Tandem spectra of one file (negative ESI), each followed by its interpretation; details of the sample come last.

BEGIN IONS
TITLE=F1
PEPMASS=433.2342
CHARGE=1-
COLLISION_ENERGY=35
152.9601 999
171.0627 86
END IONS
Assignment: A weak lead: LPA 18:2, C21H39O7P, [M-H]-. This scan alone may not settle the call. Retention time: 1908 s.
Peaks: 152.9601: C2H2O6P-

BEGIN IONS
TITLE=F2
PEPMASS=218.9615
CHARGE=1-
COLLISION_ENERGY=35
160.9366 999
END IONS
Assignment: Tentative composition C8H5Cl2O3-. Much of the strong signal is not assigned to this ion. Retention time: 1909 s.

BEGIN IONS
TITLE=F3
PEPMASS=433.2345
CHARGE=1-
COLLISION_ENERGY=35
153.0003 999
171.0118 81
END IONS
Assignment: Tentative composition C21H38O7P-. This scan alone may not settle the call. Much of the strong signal is not assigned to this ion. Retention time: 1910 s.

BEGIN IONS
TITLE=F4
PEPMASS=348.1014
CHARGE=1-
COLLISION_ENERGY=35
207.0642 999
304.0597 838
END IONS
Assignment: Tentatively Ampicillin, CC1(C)SC2C(NC(=O)C(N)c3ccccc3)C(=O)N2C1C(=O)O or a related isomer (C16H19N3O4S, [M-H]-). This scan alone may not settle the call. Retention time: 1910 s.
Ranked candidates for C16H19N3O4S [M-H]-: Ampicillin, CC1(C)SC2C(NC(=O)C(N)c3ccccc3)C(=O)N2C1C(=O)O: 0.68; Penicillin T, CC1(C)SC2C(NC(=O)Cc3ccc(N)cc3)C(=O)N2C1C(=O)O: 0.03; something else: 0.29

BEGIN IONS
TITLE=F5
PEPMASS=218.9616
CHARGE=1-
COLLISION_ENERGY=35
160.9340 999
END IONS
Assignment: The ion is C8H5Cl2O3-. This scan alone may not settle the call. Much of the strong signal is not assigned to this ion. Retention time: 1911 s.

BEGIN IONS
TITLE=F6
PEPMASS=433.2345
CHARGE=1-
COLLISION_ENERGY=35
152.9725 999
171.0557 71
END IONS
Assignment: Tentative composition C21H38O7P-. This scan alone may not settle the call. Much of the strong signal is not assigned to this ion. Retention time: 1911 s.

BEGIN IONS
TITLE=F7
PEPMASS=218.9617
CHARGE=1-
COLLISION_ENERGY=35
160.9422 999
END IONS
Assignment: The ion is C8H5Cl2O3-. This scan alone may not settle the call. Much of the strong signal is not assigned to this ion. Retention time: 1912 s.

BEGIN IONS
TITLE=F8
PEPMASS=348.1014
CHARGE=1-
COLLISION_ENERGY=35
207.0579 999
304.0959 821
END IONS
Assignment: Tentatively Ampicillin, CC1(C)SC2C(NC(=O)C(N)c3ccccc3)C(=O)N2C1C(=O)O or a related isomer (C16H19N3O4S, [M-H]-). This scan alone may not settle the call. Retention time: 1912 s.
Ranked candidates for C16H19N3O4S [M-H]-: Ampicillin, CC1(C)SC2C(NC(=O)C(N)c3ccccc3)C(=O)N2C1C(=O)O: 0.68; Penicillin T, CC1(C)SC2C(NC(=O)Cc3ccc(N)cc3)C(=O)N2C1C(=O)O: 0.03; something else: 0.29

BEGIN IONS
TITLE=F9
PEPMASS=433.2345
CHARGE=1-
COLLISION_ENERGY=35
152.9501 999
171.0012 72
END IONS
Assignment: Tentative composition C21H38O7P-. Much of the strong signal is not assigned to this ion. Retention time: 1913 s.

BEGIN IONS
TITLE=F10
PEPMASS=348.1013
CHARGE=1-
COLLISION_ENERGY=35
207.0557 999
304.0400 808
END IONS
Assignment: Tentatively Ampicillin, CC1(C)SC2C(NC(=O)C(N)c3ccccc3)C(=O)N2C1C(=O)O or a related isomer (C16H19N3O4S, [M-H]-). This scan alone may not settle the call. Retention time: 1914 s.
Peaks: 304.0400: C13H10N3O4S- loss of C3H8; 207.0557: C13H7N2O-
Ranked candidates for C16H19N3O4S [M-H]-: Ampicillin, CC1(C)SC2C(NC(=O)C(N)c3ccccc3)C(=O)N2C1C(=O)O: 0.68; Penicillin T, CC1(C)SC2C(NC(=O)Cc3ccc(N)cc3)C(=O)N2C1C(=O)O: 0.03; something else: 0.29

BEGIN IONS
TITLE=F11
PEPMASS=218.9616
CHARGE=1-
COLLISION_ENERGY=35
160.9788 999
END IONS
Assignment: Tentative composition C8H5Cl2O3-. Much of the strong signal is not assigned to this ion. Retention time: 1914 s.

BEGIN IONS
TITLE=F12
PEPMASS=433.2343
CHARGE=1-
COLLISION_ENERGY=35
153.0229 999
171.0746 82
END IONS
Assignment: Tentative composition C21H38O7P-. This scan alone may not settle the call. Much of the strong signal is not assigned to this ion. Retention time: 1915 s.

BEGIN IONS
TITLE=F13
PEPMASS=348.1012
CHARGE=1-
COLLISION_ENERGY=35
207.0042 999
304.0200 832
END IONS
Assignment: Tentative composition C16H18N3O4S-. This scan alone may not settle the call. Much of the strong signal is not assigned to this ion. Retention time: 1915 s.

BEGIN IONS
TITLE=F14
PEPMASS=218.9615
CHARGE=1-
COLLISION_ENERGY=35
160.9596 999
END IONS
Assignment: The ion is C8H5Cl2O3-. Much of the strong signal is not assigned to this ion. Retention time: 1916 s.

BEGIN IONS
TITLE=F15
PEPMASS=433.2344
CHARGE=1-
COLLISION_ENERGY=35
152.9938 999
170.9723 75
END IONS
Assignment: Tentative composition C21H38O7P-. This scan alone may not settle the call. Much of the strong signal is not assigned to this ion. Retention time: 1916 s.

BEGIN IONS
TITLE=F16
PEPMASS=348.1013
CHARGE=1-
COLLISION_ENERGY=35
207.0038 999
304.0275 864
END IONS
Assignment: Tentative composition C16H18N3O4S-. This scan alone may not settle the call. Much of the strong signal is not assigned to this ion. Retention time: 1917 s.

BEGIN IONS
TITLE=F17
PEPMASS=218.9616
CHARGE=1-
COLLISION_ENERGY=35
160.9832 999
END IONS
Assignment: Tentative composition C8H5Cl2O3-. Much of the strong signal is not assigned to this ion. Retention time: 1917 s.

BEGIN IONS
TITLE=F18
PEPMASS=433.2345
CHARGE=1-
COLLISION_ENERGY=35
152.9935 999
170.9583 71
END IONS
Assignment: Tentative composition C21H38O7P-. Much of the strong signal is not assigned to this ion. Retention time: 1918 s.

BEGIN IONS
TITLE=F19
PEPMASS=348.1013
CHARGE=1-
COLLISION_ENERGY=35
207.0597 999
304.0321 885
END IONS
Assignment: Tentatively Ampicillin, CC1(C)SC2C(NC(=O)C(N)c3ccccc3)C(=O)N2C1C(=O)O or a related isomer (C16H19N3O4S, [M-H]-). This scan alone may not settle the call. Retention time: 1919 s.
Peaks: 207.0597: C10H11N2OS-
Ranked candidates for C16H19N3O4S [M-H]-: Ampicillin, CC1(C)SC2C(NC(=O)C(N)c3ccccc3)C(=O)N2C1C(=O)O: 0.68; Penicillin T, CC1(C)SC2C(NC(=O)Cc3ccc(N)cc3)C(=O)N2C1C(=O)O: 0.03; something else: 0.29

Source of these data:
Listed for the study as a whole: Jatropha curcas, blank sample
Acquired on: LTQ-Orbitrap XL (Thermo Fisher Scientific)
Sample: organism: Jatropha curcas; tissue: fruit; isolate: KDRI2022_SE15_JC0002; dev stage: stage 2
Dataset: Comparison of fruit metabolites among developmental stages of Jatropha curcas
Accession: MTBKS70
